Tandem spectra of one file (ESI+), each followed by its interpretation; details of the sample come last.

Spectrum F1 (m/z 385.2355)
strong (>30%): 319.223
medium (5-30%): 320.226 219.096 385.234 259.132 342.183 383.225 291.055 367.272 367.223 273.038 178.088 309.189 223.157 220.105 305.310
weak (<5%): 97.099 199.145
Tentative composition C22H34NaO4+. A better scan would help confirm this. tR 445 s.
Annotated peaks: m/z 367.223 C22H32NaO3+ | m/z 385.234 C22H34NaO4+ (precursor)

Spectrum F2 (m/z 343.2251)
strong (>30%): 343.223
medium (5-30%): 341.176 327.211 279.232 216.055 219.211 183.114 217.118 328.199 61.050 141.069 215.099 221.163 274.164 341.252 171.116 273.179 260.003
Tentative composition C22H31O3+. A better scan would help confirm this. tR 446 s.

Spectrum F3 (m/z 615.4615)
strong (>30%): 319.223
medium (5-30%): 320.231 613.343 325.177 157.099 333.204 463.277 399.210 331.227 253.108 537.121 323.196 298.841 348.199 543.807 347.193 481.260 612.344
Tentative composition C36H64NaO6+. A better scan would help confirm this. tR 447 s.
Annotated peaks: m/z 253.108 C13H17O5+

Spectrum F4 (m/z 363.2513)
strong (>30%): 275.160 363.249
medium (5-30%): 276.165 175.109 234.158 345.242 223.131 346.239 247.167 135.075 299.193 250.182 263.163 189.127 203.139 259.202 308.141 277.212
Likely formula C20H36O4 ([M+Na]+, ion C20H36NaO4+). A better scan would help confirm this. tR 469 s.
Annotated peaks: m/z 175.109 C10H16NaO+ | m/z 203.139 C12H20NaO+ | m/z 247.167 C14H24NaO2+ | m/z 259.202 C16H28NaO+ | m/z 263.163 C14H24NaO3+ | m/z 275.160 C15H24NaO3+ | m/z 277.212 C16H30NaO2+ | m/z 345.242 C20H34NaO3+ | m/z 363.249 C20H36NaO4+ (precursor)

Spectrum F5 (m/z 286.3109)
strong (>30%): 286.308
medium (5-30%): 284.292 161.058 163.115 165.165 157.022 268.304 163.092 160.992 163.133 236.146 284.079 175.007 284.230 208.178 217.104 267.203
The ion is C18H40NO+. A better scan would help confirm this. tR 472 s.

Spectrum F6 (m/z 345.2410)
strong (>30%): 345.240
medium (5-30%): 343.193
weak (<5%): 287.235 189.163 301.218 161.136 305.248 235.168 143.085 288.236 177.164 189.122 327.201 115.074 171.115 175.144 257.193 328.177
Tentative composition C22H33O3+. A better scan would help confirm this. tR 483 s.

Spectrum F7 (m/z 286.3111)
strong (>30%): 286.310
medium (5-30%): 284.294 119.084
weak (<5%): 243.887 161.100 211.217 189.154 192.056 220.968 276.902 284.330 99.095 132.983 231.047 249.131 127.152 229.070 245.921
Tentative composition C18H40NO+. tR 503 s.

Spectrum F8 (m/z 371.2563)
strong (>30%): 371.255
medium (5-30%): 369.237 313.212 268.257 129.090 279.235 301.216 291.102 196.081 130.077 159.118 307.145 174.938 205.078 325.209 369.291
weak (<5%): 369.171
Tentative composition C22H36NaO3+. This ion alone may not settle the call. tR 507 s.

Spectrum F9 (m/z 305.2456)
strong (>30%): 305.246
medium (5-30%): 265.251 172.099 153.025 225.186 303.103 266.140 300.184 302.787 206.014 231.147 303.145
Tentative composition C20H33O2+. A better scan would help confirm this. tR 532 s.

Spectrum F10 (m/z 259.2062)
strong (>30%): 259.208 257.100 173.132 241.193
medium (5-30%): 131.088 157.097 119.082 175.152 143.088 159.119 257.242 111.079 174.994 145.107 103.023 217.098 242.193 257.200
Tentative composition C18H27O+. Much of the strong signal is not assigned to this ion. tR 536 s.

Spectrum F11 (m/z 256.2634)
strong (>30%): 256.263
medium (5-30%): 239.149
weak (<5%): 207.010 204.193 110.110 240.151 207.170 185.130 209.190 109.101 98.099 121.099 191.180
Tentative composition C16H34NO+. A better scan would help confirm this. tR 545 s.

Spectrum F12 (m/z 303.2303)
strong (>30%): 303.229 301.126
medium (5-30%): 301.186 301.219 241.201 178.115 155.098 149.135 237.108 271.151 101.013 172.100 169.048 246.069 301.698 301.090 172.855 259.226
Tentative composition C20H31O2+. A better scan would help confirm this. tR 553 s.

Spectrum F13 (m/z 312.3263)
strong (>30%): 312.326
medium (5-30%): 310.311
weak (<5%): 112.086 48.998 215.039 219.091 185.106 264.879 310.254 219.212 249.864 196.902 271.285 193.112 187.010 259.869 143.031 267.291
Tentative composition C20H42NO+. A better scan would help confirm this. tR 568 s.

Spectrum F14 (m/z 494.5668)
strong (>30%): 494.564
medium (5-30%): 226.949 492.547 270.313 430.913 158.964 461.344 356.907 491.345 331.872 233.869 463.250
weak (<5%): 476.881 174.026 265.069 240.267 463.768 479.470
Tentative composition C34H72N+. tR 575 s.

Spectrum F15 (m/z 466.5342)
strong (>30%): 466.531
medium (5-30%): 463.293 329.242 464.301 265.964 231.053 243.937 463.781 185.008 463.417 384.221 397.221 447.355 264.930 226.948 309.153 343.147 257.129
Tentative composition C32H68N+. A better scan would help confirm this. tR 586 s.

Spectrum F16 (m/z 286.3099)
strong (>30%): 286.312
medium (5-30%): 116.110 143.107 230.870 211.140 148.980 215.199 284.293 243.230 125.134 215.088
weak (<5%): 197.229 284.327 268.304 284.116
Tentative composition C18H40NO+. A better scan would help confirm this. tR 590 s.

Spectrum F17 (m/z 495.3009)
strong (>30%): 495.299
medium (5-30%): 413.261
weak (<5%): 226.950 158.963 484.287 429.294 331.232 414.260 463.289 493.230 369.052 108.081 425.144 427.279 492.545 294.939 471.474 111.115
The ion is C29H45NaO3P+. This ion alone may not settle the call. tR 602 s.

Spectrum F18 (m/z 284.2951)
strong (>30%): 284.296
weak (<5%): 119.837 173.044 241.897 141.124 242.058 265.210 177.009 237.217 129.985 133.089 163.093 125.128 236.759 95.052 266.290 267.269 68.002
Tentative composition C18H38NO+. tR 612 s.

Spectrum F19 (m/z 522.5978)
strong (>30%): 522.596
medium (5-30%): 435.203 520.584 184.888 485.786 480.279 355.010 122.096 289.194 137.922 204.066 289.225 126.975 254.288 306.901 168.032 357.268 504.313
Tentative composition C36H76N+. A better scan would help confirm this. tR 616 s.

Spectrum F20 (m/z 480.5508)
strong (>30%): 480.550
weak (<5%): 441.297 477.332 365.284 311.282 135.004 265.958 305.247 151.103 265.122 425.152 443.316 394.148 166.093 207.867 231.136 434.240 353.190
Tentative composition C33H70N+. A better scan would help confirm this. tR 619 s.

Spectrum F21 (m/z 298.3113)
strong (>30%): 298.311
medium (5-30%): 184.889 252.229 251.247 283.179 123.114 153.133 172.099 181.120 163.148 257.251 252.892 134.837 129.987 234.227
Tentative composition C19H40NO+. A better scan would help confirm this. tR 622 s.

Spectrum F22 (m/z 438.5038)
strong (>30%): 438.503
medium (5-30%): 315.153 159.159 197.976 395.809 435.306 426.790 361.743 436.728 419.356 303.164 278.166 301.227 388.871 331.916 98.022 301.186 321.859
Tentative composition C30H64N+. A better scan would help confirm this. tR 635 s.

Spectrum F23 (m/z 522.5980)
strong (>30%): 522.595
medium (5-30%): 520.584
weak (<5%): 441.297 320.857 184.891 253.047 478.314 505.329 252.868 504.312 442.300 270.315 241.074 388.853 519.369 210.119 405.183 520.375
Tentative composition C36H76N+. tR 638 s.

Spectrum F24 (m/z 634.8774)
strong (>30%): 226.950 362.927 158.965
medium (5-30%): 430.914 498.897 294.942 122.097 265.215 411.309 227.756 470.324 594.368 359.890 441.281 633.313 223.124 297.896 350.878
Reads as inorganic or metal-containing ion. A better scan would help confirm this. tR 644 s.

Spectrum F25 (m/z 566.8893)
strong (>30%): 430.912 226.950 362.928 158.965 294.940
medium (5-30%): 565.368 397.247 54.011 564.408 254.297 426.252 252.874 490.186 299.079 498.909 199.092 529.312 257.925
Reads as inorganic or metal-containing ion. A better scan would help confirm this. tR 645 s.

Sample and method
Organism or sample type: Cyanobacteria
Mass spectrometer: maXis
Preparation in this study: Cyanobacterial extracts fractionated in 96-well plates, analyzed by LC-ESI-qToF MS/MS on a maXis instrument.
Method: LC-ESI-qToF MS/MS, maXis
Dataset: Cyanobacteria
Accession: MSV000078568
